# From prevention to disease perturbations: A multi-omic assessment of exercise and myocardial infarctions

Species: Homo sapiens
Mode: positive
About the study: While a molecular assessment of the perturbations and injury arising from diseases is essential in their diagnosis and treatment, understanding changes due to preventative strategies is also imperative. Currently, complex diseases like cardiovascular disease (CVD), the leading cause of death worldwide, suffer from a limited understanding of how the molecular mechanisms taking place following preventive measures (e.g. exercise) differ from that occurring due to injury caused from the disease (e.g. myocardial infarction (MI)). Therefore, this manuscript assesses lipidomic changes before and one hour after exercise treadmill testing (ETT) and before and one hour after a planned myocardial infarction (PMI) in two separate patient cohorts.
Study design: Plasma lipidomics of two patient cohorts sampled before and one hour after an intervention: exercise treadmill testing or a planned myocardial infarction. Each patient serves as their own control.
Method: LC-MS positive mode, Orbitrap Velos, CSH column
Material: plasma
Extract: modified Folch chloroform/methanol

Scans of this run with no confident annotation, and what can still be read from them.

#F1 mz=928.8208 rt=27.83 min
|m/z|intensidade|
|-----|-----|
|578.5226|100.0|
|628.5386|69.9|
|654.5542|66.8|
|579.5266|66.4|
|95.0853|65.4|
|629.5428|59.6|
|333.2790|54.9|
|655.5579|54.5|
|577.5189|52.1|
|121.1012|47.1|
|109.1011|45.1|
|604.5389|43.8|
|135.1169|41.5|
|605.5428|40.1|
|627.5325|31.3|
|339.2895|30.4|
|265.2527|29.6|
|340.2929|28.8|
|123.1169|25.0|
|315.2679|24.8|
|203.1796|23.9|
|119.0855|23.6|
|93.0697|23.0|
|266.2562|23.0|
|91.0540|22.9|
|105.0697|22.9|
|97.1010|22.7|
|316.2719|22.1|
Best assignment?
Best ion formula, uncertain: C59H108NO6+. Class: Glycerolipids. The selected precursor is its M+2 isotope peak.

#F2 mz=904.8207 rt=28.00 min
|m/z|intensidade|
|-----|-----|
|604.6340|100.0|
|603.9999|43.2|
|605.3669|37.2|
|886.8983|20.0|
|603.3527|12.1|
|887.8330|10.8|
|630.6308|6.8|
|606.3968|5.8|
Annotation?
Composition C57H108NO6+; not identified further. The selected precursor is its M+2 isotope peak.

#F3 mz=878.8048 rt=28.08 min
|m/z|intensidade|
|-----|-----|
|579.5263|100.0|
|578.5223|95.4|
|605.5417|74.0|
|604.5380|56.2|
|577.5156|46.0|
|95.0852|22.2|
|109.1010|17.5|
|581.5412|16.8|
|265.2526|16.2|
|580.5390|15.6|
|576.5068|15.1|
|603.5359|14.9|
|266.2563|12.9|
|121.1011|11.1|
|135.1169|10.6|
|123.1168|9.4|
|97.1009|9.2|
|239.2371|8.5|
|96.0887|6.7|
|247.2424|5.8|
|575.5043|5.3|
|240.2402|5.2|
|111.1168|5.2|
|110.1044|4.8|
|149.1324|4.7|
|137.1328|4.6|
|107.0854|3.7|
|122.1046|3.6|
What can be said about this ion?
Composition C55H106NO6+; not identified further. The selected precursor is its M+2 isotope peak.

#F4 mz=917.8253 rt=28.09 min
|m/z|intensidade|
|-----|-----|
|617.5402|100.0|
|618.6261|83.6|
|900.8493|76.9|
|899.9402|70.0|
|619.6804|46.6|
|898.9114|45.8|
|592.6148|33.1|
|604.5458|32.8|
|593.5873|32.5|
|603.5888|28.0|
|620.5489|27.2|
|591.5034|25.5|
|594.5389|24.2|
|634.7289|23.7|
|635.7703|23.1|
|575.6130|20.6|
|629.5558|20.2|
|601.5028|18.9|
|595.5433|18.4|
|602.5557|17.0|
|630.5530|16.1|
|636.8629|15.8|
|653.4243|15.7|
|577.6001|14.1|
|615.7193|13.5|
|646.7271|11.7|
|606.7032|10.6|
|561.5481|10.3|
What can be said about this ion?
Best ion formula, uncertain: C57H109N2O6+. This scan alone may not settle the call.

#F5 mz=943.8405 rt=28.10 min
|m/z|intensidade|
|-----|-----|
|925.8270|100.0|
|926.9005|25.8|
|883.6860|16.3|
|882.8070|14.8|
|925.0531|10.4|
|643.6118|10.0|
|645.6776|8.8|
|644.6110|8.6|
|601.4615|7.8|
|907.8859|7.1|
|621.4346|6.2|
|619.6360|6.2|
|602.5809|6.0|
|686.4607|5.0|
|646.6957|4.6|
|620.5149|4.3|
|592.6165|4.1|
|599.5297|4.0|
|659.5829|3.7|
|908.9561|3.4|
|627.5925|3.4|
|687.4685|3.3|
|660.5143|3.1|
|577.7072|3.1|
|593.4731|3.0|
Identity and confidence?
Best ion formula, uncertain: C59H111N2O6+. This ion alone may not settle the call.

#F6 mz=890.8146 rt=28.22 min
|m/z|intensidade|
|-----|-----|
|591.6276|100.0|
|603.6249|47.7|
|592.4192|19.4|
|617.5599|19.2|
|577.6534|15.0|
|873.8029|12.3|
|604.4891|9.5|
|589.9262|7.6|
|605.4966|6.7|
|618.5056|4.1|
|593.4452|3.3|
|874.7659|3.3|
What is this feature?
Best ion formula, uncertain: C56H108NO6+.

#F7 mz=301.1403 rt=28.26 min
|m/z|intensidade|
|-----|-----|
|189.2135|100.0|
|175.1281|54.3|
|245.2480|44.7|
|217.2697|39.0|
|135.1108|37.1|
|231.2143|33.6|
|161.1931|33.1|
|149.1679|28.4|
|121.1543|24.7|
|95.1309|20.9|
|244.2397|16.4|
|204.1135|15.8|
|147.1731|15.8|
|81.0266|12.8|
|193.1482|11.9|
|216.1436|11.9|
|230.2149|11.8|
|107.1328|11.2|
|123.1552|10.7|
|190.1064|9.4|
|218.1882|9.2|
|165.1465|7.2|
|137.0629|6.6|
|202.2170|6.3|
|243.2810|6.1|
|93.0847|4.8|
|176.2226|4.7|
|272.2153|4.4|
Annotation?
Best ion formula, uncertain: C16H22NaO4+. This scan alone may not settle the call.

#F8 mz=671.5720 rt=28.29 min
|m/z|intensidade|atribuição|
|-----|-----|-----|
|303.2295|100.0|C18H32NaO2+|
|671.5745|83.3|C45H76NaO2+ precursor|
|369.3519|15.8|C27H45+|
|304.2332|13.5||
|161.1326|5.2|C12H17+|
|147.1171|4.8|C11H15+|
|370.3553|3.5||
|135.1170|3.2||
Identity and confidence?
A weak lead: CE 18:2, C45H76O2, [M+Na]+.

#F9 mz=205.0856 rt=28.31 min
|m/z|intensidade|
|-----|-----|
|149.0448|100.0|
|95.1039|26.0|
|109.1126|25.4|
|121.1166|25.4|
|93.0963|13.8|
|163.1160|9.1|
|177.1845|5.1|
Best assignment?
Composition C12H13O3+; not identified further. This scan alone may not settle the call. Some main peaks are unassigned, so the spectrum may be mixed.

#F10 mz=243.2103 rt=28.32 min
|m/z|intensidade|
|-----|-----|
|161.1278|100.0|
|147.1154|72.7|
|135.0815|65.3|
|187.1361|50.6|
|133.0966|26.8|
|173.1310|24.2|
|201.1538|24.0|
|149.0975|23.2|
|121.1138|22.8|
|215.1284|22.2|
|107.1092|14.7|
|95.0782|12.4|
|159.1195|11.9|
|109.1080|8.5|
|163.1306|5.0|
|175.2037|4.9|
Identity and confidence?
Composition C18H27+; not identified further. This scan alone may not settle the call. Some main peaks are unassigned, so the spectrum may be mixed.

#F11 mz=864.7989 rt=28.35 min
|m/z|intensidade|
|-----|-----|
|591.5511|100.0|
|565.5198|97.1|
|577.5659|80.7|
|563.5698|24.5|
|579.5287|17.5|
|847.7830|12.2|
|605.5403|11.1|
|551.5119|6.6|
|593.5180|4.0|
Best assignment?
Best ion formula, uncertain: C54H106NO6+.

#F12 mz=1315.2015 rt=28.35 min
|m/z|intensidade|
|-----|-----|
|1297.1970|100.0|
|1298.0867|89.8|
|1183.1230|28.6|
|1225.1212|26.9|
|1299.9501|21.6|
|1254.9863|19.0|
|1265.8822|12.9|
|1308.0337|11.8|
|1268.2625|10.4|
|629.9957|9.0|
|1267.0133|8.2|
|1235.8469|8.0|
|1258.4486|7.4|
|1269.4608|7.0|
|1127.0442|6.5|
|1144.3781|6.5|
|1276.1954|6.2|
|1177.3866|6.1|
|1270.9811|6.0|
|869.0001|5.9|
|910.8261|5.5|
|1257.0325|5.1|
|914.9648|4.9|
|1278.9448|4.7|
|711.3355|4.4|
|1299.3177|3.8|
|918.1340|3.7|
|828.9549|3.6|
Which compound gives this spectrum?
Best ion formula, uncertain: C90H156NO4+. This ion alone may not settle the call.

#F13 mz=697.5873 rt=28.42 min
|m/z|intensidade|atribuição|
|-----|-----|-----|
|329.2454|100.0|C20H34NaO2+|
|697.5897|84.6|C47H78NaO2+ precursor|
|330.2486|16.2||
|369.3520|11.5|C27H45+|
|161.1327|4.1|C12H17+|
|147.1171|3.8||
What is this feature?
Ion C47H78NaO2+, likely [M+Na]+ of C47H78O2; structure open. Class: Steroids and steroid derivatives.

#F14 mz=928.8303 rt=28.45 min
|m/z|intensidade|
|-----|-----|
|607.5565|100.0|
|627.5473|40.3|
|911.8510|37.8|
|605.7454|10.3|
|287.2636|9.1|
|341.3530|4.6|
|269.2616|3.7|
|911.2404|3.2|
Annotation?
Composition C59H110NO6+; not identified further.

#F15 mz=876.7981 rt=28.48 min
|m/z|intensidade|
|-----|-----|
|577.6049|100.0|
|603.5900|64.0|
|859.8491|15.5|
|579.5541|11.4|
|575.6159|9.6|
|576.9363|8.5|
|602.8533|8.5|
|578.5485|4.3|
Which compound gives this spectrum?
Best ion formula, uncertain: C55H106NO6+. This scan alone may not settle the call.

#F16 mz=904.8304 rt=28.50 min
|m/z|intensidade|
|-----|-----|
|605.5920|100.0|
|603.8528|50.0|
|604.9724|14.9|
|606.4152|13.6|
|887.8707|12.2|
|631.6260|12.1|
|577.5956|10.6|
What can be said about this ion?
Best ion formula, uncertain: C57H110NO6+.

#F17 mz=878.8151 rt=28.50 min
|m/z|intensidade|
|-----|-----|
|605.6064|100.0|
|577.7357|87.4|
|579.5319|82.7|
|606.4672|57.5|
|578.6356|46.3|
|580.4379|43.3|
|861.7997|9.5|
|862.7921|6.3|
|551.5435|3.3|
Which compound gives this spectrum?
Best ion formula, uncertain: C55H108NO6+.

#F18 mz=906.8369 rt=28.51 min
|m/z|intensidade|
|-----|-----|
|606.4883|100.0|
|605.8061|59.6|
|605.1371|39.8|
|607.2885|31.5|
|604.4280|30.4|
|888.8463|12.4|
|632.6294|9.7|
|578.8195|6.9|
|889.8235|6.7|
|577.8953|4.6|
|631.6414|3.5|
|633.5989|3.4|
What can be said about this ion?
Best ion formula, uncertain: C57H110NO6+. The selected precursor is its M+2 isotope peak.

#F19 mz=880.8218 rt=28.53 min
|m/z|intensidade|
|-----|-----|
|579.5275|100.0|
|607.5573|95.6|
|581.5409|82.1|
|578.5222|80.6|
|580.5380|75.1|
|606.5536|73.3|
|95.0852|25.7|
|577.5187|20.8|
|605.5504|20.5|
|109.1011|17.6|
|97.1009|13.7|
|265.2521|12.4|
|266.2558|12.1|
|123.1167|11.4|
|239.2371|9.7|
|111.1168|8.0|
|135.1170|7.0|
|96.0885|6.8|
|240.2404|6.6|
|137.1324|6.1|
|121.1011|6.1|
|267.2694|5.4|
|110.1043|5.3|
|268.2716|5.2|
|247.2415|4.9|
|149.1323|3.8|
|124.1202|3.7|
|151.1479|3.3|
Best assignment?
Composition C55H108NO6+; not identified further. The selected precursor is its M+2 isotope peak.
